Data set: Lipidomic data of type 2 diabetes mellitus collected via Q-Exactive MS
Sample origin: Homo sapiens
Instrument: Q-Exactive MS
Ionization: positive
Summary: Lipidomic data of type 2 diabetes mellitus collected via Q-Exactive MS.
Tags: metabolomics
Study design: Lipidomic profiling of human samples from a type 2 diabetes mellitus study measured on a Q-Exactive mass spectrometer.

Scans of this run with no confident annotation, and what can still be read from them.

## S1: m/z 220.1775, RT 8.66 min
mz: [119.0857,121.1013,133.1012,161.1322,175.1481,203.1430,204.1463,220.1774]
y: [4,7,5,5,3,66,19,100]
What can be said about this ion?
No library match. Formula: undetermined.

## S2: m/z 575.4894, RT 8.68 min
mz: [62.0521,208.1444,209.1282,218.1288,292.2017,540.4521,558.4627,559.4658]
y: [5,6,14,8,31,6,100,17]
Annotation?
Fragment formulas: 218.1288 C12H16N3O+, 209.1282 C11H17N2O2+. Likely formula C34H59N3O3 ([M+NH4]+, ion C34H63N4O3+).

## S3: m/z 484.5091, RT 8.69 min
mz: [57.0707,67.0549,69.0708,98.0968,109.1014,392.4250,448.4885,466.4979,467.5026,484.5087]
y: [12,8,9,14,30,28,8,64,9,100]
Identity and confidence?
Peaks explained: 109.1014 C8H13+, 98.0968 C6H12N+, 57.0707 C4H9+. Likely formula C31H65NO2 ([M+H]+, ion C31H66NO2+).

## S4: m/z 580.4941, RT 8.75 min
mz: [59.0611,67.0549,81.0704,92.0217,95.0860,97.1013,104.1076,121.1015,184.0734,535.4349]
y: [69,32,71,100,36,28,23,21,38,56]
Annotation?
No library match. Formula: undetermined. Fragments with one fitting formula: 121.1015 C9H13+, 104.1076 C5H14NO+, 97.1013 C7H13+, 95.0860 C7H11+, 81.0704 C6H9+, 67.0549 C5H7+. Commonly read as 104.1076 (choline), though other structures fit.

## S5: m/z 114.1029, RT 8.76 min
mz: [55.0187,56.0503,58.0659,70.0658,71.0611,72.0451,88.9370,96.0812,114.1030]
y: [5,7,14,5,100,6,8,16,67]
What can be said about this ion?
Assigned ions: 71.0611 C3H7N2+, 70.0658 C4H8N+, 58.0659 C3H8N+, 56.0503 C3H6N+. Likely formula C5H11N3 ([M+H]+, ion C5H12N3+).

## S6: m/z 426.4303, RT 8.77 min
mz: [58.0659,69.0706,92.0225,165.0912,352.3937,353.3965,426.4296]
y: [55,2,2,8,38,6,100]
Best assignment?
Fragments: 352.3937 C24H50N+, 58.0659 C3H8N+. Tentative composition C27H56NO2+.

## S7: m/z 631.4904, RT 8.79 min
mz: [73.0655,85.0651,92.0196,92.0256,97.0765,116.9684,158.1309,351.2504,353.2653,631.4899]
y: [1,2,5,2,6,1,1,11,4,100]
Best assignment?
Tentative composition C37H68NaO6+. This ion alone may not settle the call.

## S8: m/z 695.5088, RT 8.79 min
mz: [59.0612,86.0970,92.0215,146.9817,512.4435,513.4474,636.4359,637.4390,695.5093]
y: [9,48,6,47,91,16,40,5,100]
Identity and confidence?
Fragment formulas: 146.9817 C2H5NaO4P+, 86.0970 C5H12N+, 59.0612 C2H7N2+. The ion is C37H73N2NaO6P+.

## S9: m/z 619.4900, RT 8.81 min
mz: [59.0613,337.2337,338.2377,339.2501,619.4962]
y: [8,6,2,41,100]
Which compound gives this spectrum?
Tentative composition C36H68NaO6+. A better scan would help confirm this.

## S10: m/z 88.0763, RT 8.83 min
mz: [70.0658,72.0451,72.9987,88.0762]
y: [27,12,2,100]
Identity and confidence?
Fragment formulas: 72.0451 C3H6NO+, 70.0658 C4H8N+. Likely formula C4H9NO ([M+H]+, ion C4H10NO+).

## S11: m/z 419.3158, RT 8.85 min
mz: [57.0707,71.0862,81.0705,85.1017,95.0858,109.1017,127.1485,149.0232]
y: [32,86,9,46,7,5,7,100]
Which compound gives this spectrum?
Fragments: 149.0232 C8H5O3+, 95.0858 C7H11+, 85.1017 C6H13+, 81.0705 C6H9+, 71.0862 C5H11+, 57.0707 C4H9+. Likely formula C26H42O4 ([M+H]+, ion C26H43O4+). Likely class: Benzene and substituted derivatives.
Ranked candidates for C26H42O4 [M+H]+: Diisononyl phthalate, CC(C)CCCCCCOC(=O)c1ccccc1C(=O)OCCCCCCC(C)C, p=0.30 | Bis(3,5,5-trimethylhexyl) phthalate, CC(CCOC(=O)c1ccccc1C(=O)OCCC(C)CC(C)(C)C)CC(C)(C)C, p=0.05 | bis(2,4-dimethylheptyl) benzene-1,2-dicarboxylate, CCCC(C)CC(C)COC(=O)c1ccccc1C(=O)OCC(C)CC(C)CCC, p=0.03 | none of these, p=0.62

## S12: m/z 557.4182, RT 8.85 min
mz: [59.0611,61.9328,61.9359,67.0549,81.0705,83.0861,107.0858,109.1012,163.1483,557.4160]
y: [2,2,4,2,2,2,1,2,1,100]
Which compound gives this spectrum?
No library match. Formula: undetermined. Fragments with one fitting formula: 163.1483 C12H19+, 109.1012 C8H13+, 107.0858 C8H11+, 83.0861 C6H11+, 81.0705 C6H9+, 67.0549 C5H7+, 59.0611 C2H7N2+.

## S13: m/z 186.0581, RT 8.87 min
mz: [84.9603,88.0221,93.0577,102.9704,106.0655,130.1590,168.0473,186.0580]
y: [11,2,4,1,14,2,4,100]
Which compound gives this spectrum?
Tentative composition C8H12NO2S+. This spectrum alone may not be enough to confirm it.

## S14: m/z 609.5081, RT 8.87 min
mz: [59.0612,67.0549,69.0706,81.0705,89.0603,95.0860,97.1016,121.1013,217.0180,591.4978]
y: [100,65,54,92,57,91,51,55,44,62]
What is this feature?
Main product ions: 121.1013 C9H13+, 95.0860 C7H11+, 81.0705 C6H9+, 67.0549 C5H7+. Tentative composition C37H69O6+.

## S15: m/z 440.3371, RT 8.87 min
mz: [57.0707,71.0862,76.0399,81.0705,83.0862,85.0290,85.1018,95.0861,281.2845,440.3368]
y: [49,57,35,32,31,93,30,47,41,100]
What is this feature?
Assigned ions: 281.2845 C19H37O+, 95.0861 C7H11+, 85.0290 C4H5O2+, 76.0399 C2H6NO2+, 71.0862 C5H11+, 57.0707 C4H9+. Tentative composition C25H46NO5+.
